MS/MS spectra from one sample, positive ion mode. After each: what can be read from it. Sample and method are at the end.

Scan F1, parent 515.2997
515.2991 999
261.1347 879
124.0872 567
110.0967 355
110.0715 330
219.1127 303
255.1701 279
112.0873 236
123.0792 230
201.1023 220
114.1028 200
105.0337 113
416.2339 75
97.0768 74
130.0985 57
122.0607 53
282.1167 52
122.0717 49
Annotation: Small ions: 124.0872 C6H10N3+, 122.0607 C7H8NO+, 114.1028 C5H12N3+, 112.0873 C5H10N3+, 110.0967 C7H12N+, 110.0715 C5H8N3+, 97.0768 C5H9N2+. Possible markers: 110.0715 (histidine immonium). RT = 4.0 min

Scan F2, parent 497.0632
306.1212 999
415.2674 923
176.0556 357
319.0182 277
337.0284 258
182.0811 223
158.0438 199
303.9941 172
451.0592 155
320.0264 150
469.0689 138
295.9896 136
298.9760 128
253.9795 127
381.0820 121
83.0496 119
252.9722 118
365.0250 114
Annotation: Likely metal adduct ion. RT = 4.0 min

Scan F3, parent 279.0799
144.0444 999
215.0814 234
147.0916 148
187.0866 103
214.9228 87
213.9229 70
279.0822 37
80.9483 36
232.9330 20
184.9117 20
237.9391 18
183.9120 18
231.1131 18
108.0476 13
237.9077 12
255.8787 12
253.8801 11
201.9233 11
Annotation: Likely formula C13H14N2O3S ([M+H]+, ion C13H15N2O3S+). RT = 4.0 min.
Assigned peaks: 144.0444: C9H6NO+; 147.0916: C9H11N2+; 187.0866: C11H11N2O+ (C2H4O2S lost); 215.0814: C12H11N2O2+ (CH4OS lost); 279.0822: precursor

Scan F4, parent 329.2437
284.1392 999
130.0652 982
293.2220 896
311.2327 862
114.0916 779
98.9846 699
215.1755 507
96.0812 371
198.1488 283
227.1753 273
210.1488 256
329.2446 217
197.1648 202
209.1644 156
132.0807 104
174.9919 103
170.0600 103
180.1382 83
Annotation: Likely formula C17H32N2O4 ([M+H]+, ion C17H33N2O4+). RT = 4.0 min.
Assigned peaks: 96.0812: C6H10N+; 114.0916: C6H12NO+; 130.0652: C9H8N+; 132.0807: C9H10N+; 180.1382: C11H18NO+; 197.1648: C11H21N2O+; 198.1488: C11H20NO2+; 209.1644: C12H21N2O+; 210.1488: C12H20NO2+; 215.1755: C11H23N2O2+; 227.1753: C12H23N2O2+; 293.2220: C17H29N2O2+ (2 H2O lost); 311.2327: C17H31N2O3+ (H2O lost); 329.2446: precursor

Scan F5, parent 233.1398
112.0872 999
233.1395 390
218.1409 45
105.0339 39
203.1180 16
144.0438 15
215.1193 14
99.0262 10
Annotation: Small ions: 112.0872 C5H10N3+. Formula candidates: C12H17N4O+ (score 0.87, explains 77%). RT = 4.1 min

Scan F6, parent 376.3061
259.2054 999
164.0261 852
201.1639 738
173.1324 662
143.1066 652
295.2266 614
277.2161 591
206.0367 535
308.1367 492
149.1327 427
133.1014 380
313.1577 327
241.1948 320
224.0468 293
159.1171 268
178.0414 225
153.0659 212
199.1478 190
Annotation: Small ions: 173.1324 C13H17+, 159.1171 C12H15+, 153.0659 C7H9N2O2+, 149.1327 C11H17+, 143.1066 C8H15O2+, 133.1014 C10H13+. RT = 4.1 min

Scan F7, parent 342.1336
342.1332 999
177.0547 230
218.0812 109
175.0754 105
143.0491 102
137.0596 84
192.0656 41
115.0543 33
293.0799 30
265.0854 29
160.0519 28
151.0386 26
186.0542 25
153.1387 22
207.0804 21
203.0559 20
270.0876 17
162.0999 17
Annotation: Reads as calcium adduct ion (CaC13H24N3O5+). RT = 4.1 min

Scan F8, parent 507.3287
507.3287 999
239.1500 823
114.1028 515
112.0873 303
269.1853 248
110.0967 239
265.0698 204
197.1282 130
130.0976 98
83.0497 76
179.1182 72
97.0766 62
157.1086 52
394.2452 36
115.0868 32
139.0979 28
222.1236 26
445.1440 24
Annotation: Best ion formula, uncertain: C25H43N6O5+. RT = 4.1 min.
Assigned peaks: 83.0497: C5H7O+; 97.0766: C5H9N2+; 110.0967: C7H12N+; 112.0873: C5H10N3+; 114.1028: C5H12N3+; 130.0976: C5H12N3O+; 157.1086: C6H13N4O+; 179.1182: C10H15N2O+; 197.1282: C10H17N2O2+; 239.1500: C11H19N4O2+; 265.0698: C11H11N3O5+•; 269.1853: C14H25N2O3+; 394.2452: C19H32N5O4+; 507.3287: precursor
Chance of each structure for C25H42N6O5 [M+H]+: CC=C1CN(C(=O)C(CCCN=C(N)N)NC(=O)C=C(C)C)C(C(=O)NC(CC(C)C)C(=O)O)C1C (0.35); something else (0.65)

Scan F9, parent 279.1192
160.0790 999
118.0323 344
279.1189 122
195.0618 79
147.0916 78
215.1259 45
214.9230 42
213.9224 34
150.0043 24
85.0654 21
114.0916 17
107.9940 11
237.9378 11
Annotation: Likely formula C11H22N2O2S2 ([M+H]+, ion C11H23N2O2S2+). RT = 4.2 min.
Assigned peaks: 118.0323: C4H8NOS+; 147.0916: C9H11N2+; 160.0790: C7H14NOS+; 195.0618: C6H15N2OS2+ (C5H8O lost); 279.1189: precursor
Chance of each structure for C11H22N2O2S2 [M+H]+: CC(=O)NCCSSCCNC(=O)CC(C)C (in silico) (0.14); CCCCC(=O)NCCSSCCNC(C)=O (in silico) (0.07); something else (0.79)

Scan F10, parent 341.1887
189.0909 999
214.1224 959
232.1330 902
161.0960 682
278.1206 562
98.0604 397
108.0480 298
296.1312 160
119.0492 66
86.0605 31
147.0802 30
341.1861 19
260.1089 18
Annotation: Losses from the precursor: C2H7N to 296.1312. Formula candidates: C17H29N2O3S+ (score 0.77, explains 98%). Top candidate: [M+H]+ of C17H28N2O3S. Under C17H29N2O3S+: fragments: 296.1312 C15H22NO3S+, 278.1206 C15H20NO2S+, 232.1330 C14H18NO2+, 214.1224 C14H16NO+, 189.0909 C12H13O2+, 161.0960 C11H13O+, 119.0492 C8H7O+, 108.0480 C3H10NOS+, 98.0604 C5H8NO+. RT = 4.2 min

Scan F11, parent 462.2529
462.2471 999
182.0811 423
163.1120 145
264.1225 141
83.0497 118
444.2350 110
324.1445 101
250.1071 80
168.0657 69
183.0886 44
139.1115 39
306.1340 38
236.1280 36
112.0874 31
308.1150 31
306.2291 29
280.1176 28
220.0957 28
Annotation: Small ions: 168.0657 C8H10NO3+, 163.1120 C11H15O+, 83.0497 C5H7O+. RT = 4.2 min

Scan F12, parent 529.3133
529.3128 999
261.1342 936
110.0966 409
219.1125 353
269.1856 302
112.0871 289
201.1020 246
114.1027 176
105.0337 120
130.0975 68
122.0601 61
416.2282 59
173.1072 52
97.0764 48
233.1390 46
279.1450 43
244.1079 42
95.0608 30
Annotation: [M+H]+ of C27H40N6O5; a weak lead is CC=C1CN(C(=O)C(CCCN=C(N)N)NC(=O)c2ccccc2)C(C(=O)NC(CC(C)C)C(=O)O)C1C or something close to it. Class: Carboxylic acids and derivatives. RT = 4.2 min.
Assigned peaks: 97.0764: C5H9N2+; 105.0337: C7H5O+; 110.0966: C7H12N+; 112.0871: C5H10N3+; 114.1027: C5H12N3+; 122.0601: C7H8NO+; 130.0975: C5H12N3O+; 173.1072: C11H13N2+; 201.1020: C12H13N2O+; 219.1125: C12H15N2O2+; 244.1079: C13H14N3O2+; 261.1342: C13H17N4O2+; 269.1856: C14H25N2O3+; 279.1450: C13H19N4O3+; 416.2282: C21H30N5O4+; 529.3128: precursor
Chance of each structure for C27H40N6O5 [M+H]+: CC=C1CN(C(=O)C(CCCN=C(N)N)NC(=O)c2ccccc2)C(C(=O)NC(CC(C)C)C(=O)O)C1C (0.39); something else (0.61)

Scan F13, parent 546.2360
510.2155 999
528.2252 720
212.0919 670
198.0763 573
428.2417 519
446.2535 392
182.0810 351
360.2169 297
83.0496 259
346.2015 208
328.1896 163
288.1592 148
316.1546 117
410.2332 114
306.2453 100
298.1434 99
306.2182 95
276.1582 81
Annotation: Losses from the precursor: H2O to 528.2252, 2 H2O to 510.2155. Small ions: 83.0496 C5H7O+. Formula candidates: C25H40NO10S+ (score 0.33, explains 97%). RT = 4.3 min

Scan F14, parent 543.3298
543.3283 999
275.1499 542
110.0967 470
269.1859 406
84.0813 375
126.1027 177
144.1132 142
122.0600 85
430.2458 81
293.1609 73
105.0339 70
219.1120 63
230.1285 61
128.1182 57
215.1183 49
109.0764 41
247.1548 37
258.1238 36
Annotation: [M+H]+ of C28H42N6O5; a weak lead is CC=C1CN(C(=O)C(CCCCNC(=N)N)NC(=O)c2ccccc2)C(C(=O)NC(CC(C)C)C(=O)O)C1C or something close to it. Class: Carboxylic acids and derivatives. RT = 4.3 min.
Assigned peaks: 84.0813: C5H10N+; 105.0339: C7H5O+; 109.0764: C6H9N2+; 110.0967: C7H12N+; 122.0600: C7H8NO+; 126.1027: C6H12N3+; 128.1182: C6H14N3+; 144.1132: C6H14N3O+; 215.1183: C13H15N2O+; 230.1285: C13H16N3O+; 258.1238: C14H16N3O2+; 269.1859: C14H25N2O3+; 275.1499: C14H19N4O2+; 293.1609: C14H21N4O3+; 430.2458: C22H32N5O4+; 543.3283: precursor
Chance of each structure for C28H42N6O5 [M+H]+: CC=C1CN(C(=O)C(CCCCNC(=N)N)NC(=O)c2ccccc2)C(C(=O)NC(CC(C)C)C(=O)O)C1C (0.60); something else (0.40)

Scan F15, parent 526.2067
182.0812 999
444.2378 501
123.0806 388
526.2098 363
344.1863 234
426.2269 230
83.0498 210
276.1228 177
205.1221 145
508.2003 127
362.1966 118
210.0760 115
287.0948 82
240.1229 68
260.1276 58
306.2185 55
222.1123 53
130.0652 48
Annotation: Small ions: 123.0806 C8H11O+, 83.0498 C5H7O+. RT = 4.3 min

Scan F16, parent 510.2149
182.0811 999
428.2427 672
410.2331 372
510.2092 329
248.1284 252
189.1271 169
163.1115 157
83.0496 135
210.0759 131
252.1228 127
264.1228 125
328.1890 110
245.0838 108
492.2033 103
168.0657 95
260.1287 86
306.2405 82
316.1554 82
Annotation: Losses from the precursor: H2O to 492.2033. Formula candidates: C25H36NO8S+ (score 0.80, explains 96%). Top candidate: [M+H]+ of C25H35NO8S. Under C25H36NO8S+: fragments: 492.2033 C25H34NO7S+, 428.2427 C25H34NO5+, 410.2331 C25H32NO4+, 316.1554 C18H22NO4+, 264.1228 C14H18NO4+, 260.1287 C15H18NO3+, 252.1228 C13H18NO4+, 248.1284 C14H18NO3+, 210.0759 C10H12NO4+, 189.1271 C13H17O+, 182.0811 C9H12NO3+, 168.0657 C8H10NO3+, 163.1115 C11H15O+, 83.0496 C5H7O+. RT = 4.4 min

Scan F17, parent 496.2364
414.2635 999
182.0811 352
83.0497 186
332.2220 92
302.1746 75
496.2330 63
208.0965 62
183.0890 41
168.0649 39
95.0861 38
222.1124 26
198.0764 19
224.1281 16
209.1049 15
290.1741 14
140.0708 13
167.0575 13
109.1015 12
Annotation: Likely formula C25H37NO7S ([M+H]+, ion C25H38NO7S+). Class: Prenol lipids. RT = 4.4 min.
Assigned peaks: 83.0497: C5H7O+; 182.0811: C9H12NO3+; 208.0965: C11H14NO3+; 302.1746: C18H24NO3+; 332.2220: C20H30NO3+; 414.2635: C25H36NO4+ (H2O3S lost); 496.2330: precursor

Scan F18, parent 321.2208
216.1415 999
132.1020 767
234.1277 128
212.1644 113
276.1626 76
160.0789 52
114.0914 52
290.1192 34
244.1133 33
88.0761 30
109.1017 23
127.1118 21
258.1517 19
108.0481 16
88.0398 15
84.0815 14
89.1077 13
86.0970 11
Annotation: Small ions: 132.1020 C6H14NO2+, 114.0914 C6H12NO+. RT = 4.4 min

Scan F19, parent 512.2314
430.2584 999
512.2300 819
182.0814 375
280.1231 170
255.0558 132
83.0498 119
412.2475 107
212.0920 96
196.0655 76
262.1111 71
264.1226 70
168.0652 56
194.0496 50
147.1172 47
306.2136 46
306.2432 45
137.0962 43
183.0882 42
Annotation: Best ion formula, uncertain: C25H38NO8S+. A better scan would help confirm this. RT = 4.4 min.
Assigned peaks: 83.0498: C5H7O+; 137.0962: C9H13O+; 147.1172: C11H15+; 168.0652: C8H10NO3+; 182.0814: C9H12NO3+; 212.0920: C10H14NO4+; 255.0558: C11H13NO4S+•; 262.1111: C11H20NO4S+; 264.1226: C14H18NO4+; 306.2432: C19H32NO2+; 412.2475: C25H34NO4+ (H4O4S lost); 430.2584: C25H36NO5+ (H2O3S lost); 512.2300: precursor

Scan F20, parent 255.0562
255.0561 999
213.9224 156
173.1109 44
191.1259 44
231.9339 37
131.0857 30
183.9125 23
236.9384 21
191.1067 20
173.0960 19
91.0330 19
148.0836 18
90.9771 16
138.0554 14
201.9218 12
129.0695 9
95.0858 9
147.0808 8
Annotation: Ion formula C12H12N2NaOS+; adduct and structure open. This ion alone may not settle the call. RT = 4.4 min

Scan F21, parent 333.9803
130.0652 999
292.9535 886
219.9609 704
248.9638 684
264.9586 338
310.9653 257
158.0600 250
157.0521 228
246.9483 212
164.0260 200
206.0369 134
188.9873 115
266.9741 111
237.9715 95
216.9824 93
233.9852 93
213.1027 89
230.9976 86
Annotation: Best ion formula, uncertain: C13H11Cl3NO3+. RT = 4.5 min.
Assigned peaks: 130.0652: C9H8N+; 157.0521: C10H7NO+•; 158.0600: C10H8NO+; 164.0260: C9H7ClN+; 188.9873: C8H7Cl2O+; 206.0369: C11H9ClNO+; 216.9824: C9H7Cl2O2+; 219.9609: C9H7Cl3+•; 230.9976: C10H9Cl2O2+; 246.9483: C10H6Cl3O+ (C3H5NO2 lost); 248.9638: C10H8Cl3O+ (C3H3NO2 lost); 264.9586: C10H8Cl3O2+ (C3H3NO lost); 266.9741: C10H10Cl3O2+ (C3HNO lost); 292.9535: C11H8Cl3O3+ (C2H3N lost)

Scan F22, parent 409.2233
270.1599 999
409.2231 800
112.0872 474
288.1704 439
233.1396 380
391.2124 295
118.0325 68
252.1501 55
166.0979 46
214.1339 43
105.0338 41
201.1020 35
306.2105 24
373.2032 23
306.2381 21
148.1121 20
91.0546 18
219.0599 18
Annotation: Likely formula C23H28N4O3 ([M+H]+, ion C23H29N4O3+). RT = 4.5 min.
Assigned peaks: 105.0338: C7H5O+; 112.0872: C5H10N3+; 166.0979: C8H12N3O+; 214.1339: C13H16N3+; 233.1396: C12H17N4O+; 252.1501: C16H18N3+; 270.1599: C16H20N3O+; 288.1704: C16H22N3O2+; 391.2124: C23H27N4O2+ (H2O lost); 409.2231: precursor

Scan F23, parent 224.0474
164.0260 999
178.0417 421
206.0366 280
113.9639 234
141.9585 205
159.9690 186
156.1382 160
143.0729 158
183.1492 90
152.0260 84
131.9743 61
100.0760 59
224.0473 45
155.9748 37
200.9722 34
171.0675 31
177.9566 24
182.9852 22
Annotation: Reads as iron adduct ion (FeC8H17O2Na+). RT = 4.5 min

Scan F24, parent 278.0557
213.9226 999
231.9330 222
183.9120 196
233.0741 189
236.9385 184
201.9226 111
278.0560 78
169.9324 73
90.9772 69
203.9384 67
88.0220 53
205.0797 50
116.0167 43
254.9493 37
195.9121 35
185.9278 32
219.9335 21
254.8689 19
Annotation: Likely inorganic or metal-containing ion. RT = 4.6 min

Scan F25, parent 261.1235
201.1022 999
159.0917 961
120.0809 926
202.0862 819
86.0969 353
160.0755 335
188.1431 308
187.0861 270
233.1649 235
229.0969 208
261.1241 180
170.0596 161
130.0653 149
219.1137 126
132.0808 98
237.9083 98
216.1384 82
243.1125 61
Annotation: Tentatively methyl (2S)-2-acetamido-3-(1H-indol-3-yl)propanoate, COC(=O)C(Cc1c[nH]c2ccccc12)NC(C)=O (C14H16N2O3, [M+H]+). Class: Carboxylic acids and derivatives. RT = 4.6 min.
Assigned peaks: 86.0969: C5H12N+; 120.0809: C8H10N+; 130.0653: C9H8N+; 132.0808: C9H10N+; 159.0917: C10H11N2+; 160.0755: C10H10NO+; 170.0596: C11H8NO+ (C3H9NO2 lost); 187.0861: C11H11N2O+ (C3H6O2 lost); 201.1022: C12H13N2O+ (C2H4O2 lost); 202.0862: C12H12NO2+ (C2H5NO lost); 219.1137: C12H15N2O2+ (C2H2O lost); 229.0969: C13H13N2O2+ (CH4O lost); 243.1125: C14H15N2O2+ (H2O lost); 261.1241: precursor
Chance of each structure for C14H16N2O3 [M+H]+: methyl (2S)-2-acetamido-3-(1H-indol-3-yl)propanoate, COC(=O)C(Cc1c[nH]c2ccccc12)NC(C)=O (0.63); N-acetyl-N-[2-(5-hydroxy-1H-indol-3-yl)ethyl]acetamide, CC(=O)N(CCc1c[nH]c2ccc(O)cc12)C(C)=O (0.06); something else (0.31)

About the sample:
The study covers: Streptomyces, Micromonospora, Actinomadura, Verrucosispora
Mass spectrometer: Q Exactive
Time: 7 days
Method: Q Exactive, C18, positive mode
Strain: PTE-061
Extract: ethyl acetate
Medium: medium A1
Material: bacterial culture crude extract
Study: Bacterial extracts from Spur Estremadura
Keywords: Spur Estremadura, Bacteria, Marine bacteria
